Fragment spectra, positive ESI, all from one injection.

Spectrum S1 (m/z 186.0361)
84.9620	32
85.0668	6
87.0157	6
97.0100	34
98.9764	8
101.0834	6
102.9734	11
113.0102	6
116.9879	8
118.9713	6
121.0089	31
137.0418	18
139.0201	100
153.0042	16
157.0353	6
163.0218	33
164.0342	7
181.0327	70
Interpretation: Formula: undetermined. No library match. Observed at 0.9 min.

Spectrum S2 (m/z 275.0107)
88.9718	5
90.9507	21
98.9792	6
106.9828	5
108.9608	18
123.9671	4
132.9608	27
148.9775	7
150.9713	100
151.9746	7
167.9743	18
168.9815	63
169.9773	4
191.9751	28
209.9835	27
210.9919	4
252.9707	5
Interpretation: Reads as inorganic or metal-containing ion. Observed at 0.7 min.

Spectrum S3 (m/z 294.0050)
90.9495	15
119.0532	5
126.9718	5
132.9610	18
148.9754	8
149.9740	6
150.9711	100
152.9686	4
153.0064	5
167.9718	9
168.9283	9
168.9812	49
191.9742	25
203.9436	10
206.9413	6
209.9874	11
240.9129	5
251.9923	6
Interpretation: Reads as inorganic or metal-containing ion. Observed at 0.7 min.

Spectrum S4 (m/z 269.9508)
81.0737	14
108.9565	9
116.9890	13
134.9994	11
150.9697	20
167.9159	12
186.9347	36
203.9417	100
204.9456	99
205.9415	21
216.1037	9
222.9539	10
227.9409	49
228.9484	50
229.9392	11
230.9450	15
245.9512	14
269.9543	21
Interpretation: Neutral losses: C2H2O to 227.9409. Formula: undetermined. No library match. Observed at 0.9 min.

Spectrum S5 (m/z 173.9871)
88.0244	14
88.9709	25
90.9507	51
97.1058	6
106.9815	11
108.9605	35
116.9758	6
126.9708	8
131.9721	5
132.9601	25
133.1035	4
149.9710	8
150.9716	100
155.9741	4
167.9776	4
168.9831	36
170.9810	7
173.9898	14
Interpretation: Reads as inorganic or metal-containing ion. Observed at 0.8 min.

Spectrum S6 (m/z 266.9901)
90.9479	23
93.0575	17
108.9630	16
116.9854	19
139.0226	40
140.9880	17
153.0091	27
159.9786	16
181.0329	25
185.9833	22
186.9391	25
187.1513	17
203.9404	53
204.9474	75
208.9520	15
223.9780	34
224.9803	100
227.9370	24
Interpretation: Neutral losses: C2H2O to 224.9803. Formula: undetermined. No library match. Observed at 0.9 min.

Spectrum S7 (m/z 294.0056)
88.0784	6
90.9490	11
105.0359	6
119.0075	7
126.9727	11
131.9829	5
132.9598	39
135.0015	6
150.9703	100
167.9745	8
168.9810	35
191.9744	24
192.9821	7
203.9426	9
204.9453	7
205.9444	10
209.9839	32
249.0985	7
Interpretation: Reads as inorganic or metal-containing ion. A better scan would help confirm this. Observed at 0.7 min.

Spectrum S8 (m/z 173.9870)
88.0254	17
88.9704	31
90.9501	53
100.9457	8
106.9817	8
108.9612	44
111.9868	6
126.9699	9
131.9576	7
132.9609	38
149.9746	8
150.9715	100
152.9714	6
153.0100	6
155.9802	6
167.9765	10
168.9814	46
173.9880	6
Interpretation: Reads as inorganic or metal-containing ion. Observed at 0.9 min.

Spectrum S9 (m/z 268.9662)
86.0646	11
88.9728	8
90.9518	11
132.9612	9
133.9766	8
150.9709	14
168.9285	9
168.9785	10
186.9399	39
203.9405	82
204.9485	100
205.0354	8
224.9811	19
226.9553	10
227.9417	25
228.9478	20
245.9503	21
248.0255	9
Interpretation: Neutral losses: CH2O2 + H2O to 204.9485. Candidate ion formulas, none certain: C6H7Cl2N4O2S+ (71% of fragment height). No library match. Observed at 0.7 min.

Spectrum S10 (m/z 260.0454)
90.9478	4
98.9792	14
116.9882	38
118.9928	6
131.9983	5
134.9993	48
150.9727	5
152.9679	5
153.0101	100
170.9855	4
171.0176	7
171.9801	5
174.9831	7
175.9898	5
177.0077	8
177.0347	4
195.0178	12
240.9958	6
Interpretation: Formula: undetermined. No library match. Observed at 0.8 min.

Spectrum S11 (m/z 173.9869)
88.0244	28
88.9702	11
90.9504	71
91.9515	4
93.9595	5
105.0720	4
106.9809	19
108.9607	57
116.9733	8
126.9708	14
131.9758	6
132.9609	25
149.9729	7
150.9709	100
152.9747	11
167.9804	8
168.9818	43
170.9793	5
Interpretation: Reads as inorganic or metal-containing ion. Observed at 0.9 min.

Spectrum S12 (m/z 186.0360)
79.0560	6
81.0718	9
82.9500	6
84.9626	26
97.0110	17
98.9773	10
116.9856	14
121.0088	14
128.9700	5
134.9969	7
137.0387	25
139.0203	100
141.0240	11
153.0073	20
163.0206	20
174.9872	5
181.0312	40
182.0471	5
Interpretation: Formula: undetermined. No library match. Observed at 0.8 min.

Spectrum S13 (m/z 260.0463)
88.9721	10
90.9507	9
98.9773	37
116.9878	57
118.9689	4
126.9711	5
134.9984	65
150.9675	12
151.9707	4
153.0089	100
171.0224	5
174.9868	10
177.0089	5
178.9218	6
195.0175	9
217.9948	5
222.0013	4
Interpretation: Candidate ion formulas, none certain: C6H16NO6P2+ (75% of fragment height). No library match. Observed at 0.9 min.

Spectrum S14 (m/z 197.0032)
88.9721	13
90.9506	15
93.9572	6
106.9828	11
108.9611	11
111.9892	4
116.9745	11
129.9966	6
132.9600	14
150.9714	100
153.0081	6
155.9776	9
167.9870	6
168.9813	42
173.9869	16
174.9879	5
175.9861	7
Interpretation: Reads as inorganic or metal-containing ion. Observed at 0.8 min.

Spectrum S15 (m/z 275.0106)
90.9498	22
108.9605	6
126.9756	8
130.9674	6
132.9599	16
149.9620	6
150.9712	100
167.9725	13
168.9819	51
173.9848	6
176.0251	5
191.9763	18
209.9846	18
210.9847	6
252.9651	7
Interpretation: Reads as inorganic or metal-containing ion. Observed at 0.7 min.

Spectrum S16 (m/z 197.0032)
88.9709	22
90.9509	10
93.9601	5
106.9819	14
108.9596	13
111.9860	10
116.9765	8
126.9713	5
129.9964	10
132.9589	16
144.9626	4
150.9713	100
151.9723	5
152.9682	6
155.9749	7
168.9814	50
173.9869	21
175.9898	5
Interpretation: Reads as inorganic or metal-containing ion. Observed at 0.8 min.

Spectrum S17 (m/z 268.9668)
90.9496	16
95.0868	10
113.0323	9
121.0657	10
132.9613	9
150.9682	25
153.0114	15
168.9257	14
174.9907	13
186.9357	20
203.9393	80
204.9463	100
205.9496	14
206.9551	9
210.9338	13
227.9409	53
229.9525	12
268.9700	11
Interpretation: Candidate ion formulas, none certain: C6H7Cl2N4O2S+ (69% of fragment height). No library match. Observed at 0.7 min.

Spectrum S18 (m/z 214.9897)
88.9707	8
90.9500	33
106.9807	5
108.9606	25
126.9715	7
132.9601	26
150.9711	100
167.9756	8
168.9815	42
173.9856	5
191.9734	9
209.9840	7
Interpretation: Reads as inorganic or metal-containing ion. Observed at 0.9 min.

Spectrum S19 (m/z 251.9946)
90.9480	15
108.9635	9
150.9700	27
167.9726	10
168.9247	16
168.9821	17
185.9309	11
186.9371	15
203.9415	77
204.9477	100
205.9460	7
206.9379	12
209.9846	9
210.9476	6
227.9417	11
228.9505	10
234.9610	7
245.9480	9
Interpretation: Neutral losses: C2H7N to 206.9379. Formula: undetermined. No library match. Observed at 0.8 min.

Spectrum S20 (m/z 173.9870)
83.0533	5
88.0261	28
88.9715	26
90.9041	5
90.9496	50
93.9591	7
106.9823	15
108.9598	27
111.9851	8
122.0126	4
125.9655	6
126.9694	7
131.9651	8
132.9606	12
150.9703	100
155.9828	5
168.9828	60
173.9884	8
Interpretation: Reads as inorganic or metal-containing ion. Observed at 0.9 min.

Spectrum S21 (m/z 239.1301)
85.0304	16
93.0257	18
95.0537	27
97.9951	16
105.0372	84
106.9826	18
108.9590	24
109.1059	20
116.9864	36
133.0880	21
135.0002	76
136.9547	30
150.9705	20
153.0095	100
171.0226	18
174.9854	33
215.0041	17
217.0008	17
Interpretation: Formula: undetermined. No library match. Observed at 0.6 min.

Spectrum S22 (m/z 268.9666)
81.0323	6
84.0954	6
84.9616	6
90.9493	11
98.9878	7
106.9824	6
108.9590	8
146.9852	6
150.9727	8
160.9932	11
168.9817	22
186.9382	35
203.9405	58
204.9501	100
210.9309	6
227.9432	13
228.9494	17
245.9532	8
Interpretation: Neutral losses: CH2O2 + H2O to 204.9501. Candidate ion formulas, none certain: C6H7Cl2N4O2S+ (77% of fragment height). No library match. Observed at 0.7 min.

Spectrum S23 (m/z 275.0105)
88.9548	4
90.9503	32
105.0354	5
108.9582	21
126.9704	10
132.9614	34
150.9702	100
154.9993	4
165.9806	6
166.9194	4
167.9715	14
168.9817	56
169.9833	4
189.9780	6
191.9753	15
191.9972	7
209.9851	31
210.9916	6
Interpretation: Reads as inorganic or metal-containing ion. Observed at 0.7 min.

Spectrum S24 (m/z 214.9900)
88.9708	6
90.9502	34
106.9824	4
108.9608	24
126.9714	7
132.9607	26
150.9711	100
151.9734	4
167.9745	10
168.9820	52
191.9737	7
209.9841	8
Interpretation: Reads as inorganic or metal-containing ion. Observed at 0.8 min.

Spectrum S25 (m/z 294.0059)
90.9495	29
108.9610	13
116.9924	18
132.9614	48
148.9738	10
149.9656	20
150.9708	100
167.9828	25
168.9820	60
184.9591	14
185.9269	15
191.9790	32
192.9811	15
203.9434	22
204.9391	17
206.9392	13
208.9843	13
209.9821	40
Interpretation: Reads as inorganic or metal-containing ion. A better scan would help confirm this. Observed at 0.7 min.

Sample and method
Listed for the study as a whole: Mus musculus, Leishmania major
MS platform: maXis
Project: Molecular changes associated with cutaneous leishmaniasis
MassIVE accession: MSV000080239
